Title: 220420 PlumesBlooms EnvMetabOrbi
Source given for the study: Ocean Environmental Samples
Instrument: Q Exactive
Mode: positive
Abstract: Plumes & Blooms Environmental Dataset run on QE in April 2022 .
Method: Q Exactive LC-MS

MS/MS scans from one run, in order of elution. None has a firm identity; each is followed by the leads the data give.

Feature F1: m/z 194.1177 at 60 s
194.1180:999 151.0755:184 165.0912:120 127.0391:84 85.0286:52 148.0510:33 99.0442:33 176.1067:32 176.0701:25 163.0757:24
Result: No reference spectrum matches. No confident formula. Mass differences fit H2O to 176.1067, CH5N to 163.0757. Small ions: 165.0912 C10H13O2+, 151.0755 C9H11O2+, 99.0442 C5H7O2+, 85.0286 C4H5O2+.

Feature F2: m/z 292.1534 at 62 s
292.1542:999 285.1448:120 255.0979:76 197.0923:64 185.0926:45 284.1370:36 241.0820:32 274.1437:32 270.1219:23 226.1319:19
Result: Tentative composition C16H22NO4+. This scan alone may not settle the call.

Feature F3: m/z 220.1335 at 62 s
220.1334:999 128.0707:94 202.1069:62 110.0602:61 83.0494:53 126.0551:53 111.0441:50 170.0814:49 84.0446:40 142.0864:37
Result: Likely formula C13H17NO2 ([M+H]+, ion C13H18NO2+).
Peak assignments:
m/z 220.1334 C13H18NO2+ (precursor)
m/z 142.0864 C7H12NO2+ (loss of C6H6)
m/z 128.0707 C6H10NO2+ (loss of C7H8)
m/z 126.0551 C6H8NO2+ (loss of C7H10)
m/z 111.0441 C6H7O2+ (loss of C7H11N)
m/z 110.0602 C6H8NO+ (loss of C7H10O)
m/z 84.0446 C4H6NO+ (loss of C9H12O)
m/z 83.0494 C5H7O+ (loss of C8H11NO)
